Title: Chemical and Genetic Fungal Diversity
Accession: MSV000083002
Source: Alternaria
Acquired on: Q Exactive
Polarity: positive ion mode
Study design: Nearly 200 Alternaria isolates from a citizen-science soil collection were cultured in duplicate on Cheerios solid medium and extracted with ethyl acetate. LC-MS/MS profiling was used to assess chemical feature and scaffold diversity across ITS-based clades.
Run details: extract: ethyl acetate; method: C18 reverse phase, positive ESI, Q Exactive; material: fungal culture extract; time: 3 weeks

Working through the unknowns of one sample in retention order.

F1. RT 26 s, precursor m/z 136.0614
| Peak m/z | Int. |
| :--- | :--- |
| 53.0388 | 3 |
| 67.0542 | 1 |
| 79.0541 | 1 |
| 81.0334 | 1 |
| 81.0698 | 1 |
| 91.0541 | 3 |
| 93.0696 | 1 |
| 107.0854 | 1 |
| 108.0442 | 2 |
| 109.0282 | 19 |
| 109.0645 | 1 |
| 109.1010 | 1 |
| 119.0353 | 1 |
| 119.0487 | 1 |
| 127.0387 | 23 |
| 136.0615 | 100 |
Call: Ion formula probably C5H6N5+.

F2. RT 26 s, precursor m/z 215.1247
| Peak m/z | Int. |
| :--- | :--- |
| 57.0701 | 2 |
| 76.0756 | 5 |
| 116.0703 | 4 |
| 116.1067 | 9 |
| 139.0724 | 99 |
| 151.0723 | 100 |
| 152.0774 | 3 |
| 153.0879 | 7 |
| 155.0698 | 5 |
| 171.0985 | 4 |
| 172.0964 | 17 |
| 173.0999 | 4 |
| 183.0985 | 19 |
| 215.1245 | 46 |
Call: [M+H]+ of C7H14N6O2; best candidate, uncertain: 2-N,4-N-bis(methoxymethyl)-1,3,5-triazine-2,4,6-triamine, COCNc1nc(N)nc(NCOC)n1.
Structure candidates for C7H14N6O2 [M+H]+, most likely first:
- 0.67 2-N,4-N-bis(methoxymethyl)-1,3,5-triazine-2,4,6-triamine, COCNc1nc(N)nc(NCOC)n1
- 0.10 2-N,2-N-bis(methoxymethyl)-1,3,5-triazine-2,4,6-triamine, COCN(COC)c1nc(N)nc(N)n1
- 0.23 none of these
Annotated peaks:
- 76.0756 C3H10NO+
- 183.0985 C6H11N6O+ (loss of CH4O)
- 215.1245 C7H15N6O2+ (precursor)

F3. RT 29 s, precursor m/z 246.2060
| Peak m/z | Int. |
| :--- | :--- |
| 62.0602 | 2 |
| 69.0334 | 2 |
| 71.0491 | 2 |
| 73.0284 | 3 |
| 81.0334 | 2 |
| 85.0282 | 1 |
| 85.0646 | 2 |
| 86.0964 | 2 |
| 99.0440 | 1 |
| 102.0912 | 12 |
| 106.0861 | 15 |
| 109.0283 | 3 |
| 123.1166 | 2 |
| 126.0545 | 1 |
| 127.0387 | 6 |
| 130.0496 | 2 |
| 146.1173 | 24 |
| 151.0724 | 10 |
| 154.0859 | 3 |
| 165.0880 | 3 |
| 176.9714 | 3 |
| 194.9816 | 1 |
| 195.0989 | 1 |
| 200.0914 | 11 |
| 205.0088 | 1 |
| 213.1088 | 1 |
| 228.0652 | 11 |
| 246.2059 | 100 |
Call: Ion formula probably C13H28NO3+.
Annotated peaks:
- 62.0602 C2H8NO+
- 69.0334 C4H5O+
- 71.0491 C4H7O+
- 73.0284 C3H5O2+
- 81.0334 C5H5O+
- 85.0282 C4H5O2+
- 85.0646 C5H9O+
- 86.0964 C5H12N+
- 99.0440 C5H7O2+
- 102.0912 C5H12NO+
- 106.0861 C4H12NO2+
- 123.1166 C9H15+
- 146.1173 C7H16NO2+
- 246.2059 C13H28NO3+ (precursor)

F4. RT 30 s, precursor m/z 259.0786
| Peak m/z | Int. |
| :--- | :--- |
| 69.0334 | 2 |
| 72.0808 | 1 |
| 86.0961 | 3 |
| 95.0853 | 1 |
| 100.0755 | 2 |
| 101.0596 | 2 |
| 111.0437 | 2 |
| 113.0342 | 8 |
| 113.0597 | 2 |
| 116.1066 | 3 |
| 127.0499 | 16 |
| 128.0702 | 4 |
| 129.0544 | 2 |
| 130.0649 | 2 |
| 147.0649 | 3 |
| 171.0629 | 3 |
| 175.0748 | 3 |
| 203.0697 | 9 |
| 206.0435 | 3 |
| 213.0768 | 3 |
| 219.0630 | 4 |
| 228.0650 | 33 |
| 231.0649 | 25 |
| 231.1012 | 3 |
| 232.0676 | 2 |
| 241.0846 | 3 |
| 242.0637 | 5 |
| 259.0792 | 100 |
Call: By mass alone: 147.0649 C6H11O4+, 129.0544 C6H9O3+, 128.0702 C6H10NO2+, 127.0499 C5H7N2O2+, 113.0597 C6H9O2+, 113.0342 C4H5N2O2+, 101.0596 C5H9O2+, 100.0755 C5H10NO+, 69.0334 C4H5O+.

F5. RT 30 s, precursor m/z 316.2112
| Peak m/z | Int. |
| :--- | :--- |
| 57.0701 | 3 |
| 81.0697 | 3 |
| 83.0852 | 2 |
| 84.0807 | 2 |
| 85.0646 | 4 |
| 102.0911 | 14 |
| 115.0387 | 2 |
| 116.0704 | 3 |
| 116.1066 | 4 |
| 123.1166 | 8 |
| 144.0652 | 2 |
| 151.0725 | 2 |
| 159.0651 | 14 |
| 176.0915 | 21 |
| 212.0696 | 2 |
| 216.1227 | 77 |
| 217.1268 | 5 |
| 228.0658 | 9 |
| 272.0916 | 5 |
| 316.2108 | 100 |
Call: [M+H]+ of C16H29NO5; best candidate, uncertain: COC(=O)CCC(=O)OCCN1C(C)(C)CC(O)CC1(C)C.
Structure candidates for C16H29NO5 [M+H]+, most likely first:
- 0.63 COC(=O)CCC(=O)OCCN1C(C)(C)CC(O)CC1(C)C
- 0.06 C=C(CC(=O)OC)OOCCN1C(C)(C)CC(O)CC1(C)C
- 0.03 COC(=O)CCC(=O)OCCN1C(C)(C)CCC(O)C1(C)C
- 0.28 none of these
Annotated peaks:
- 85.0646 C5H9O+
- 102.0911 C5H12NO+
- 116.0704 C5H10NO2+
- 116.1066 C6H14NO+
- 123.1166 C9H15+
- 159.0651 C7H11O4+
- 176.0915 C7H14NO4+
- 216.1227 C10H18NO4+
- 316.2108 C16H30NO5+ (precursor)

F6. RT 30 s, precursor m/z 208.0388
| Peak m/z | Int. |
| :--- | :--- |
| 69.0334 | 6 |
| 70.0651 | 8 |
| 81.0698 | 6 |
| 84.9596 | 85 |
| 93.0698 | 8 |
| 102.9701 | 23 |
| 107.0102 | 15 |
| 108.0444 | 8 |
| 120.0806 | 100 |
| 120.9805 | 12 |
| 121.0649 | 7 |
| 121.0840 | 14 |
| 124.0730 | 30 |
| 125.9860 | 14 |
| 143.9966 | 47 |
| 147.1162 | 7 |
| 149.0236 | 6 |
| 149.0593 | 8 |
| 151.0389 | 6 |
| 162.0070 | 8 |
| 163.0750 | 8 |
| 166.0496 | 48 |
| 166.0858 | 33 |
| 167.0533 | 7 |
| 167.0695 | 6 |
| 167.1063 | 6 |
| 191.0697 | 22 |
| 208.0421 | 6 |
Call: Likely inorganic or metal-containing ion. This scan alone may not settle the call.

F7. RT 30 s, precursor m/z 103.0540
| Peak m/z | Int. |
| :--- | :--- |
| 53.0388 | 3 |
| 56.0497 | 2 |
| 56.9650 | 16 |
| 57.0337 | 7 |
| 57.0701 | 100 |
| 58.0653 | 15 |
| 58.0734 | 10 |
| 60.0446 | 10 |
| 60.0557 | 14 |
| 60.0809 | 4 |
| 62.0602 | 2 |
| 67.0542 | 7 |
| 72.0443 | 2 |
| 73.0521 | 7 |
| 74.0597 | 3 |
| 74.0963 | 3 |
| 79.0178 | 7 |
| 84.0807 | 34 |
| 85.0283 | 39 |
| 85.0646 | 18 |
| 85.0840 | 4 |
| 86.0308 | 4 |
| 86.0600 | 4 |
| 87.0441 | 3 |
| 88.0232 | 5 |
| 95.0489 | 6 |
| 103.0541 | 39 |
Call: Not annotated.

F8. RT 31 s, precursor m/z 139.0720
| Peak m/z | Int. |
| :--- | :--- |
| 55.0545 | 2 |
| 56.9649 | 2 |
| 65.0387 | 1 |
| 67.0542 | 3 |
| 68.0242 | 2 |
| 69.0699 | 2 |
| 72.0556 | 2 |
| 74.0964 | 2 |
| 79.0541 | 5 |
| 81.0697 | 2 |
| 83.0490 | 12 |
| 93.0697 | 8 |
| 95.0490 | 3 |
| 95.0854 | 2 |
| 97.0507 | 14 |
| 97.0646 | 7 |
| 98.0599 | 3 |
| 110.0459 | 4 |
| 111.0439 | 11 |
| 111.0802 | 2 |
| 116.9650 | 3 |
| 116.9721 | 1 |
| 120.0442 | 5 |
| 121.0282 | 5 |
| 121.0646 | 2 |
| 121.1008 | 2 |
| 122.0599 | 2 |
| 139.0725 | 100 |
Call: The ion is C4H7N6+. This scan alone may not settle the call.
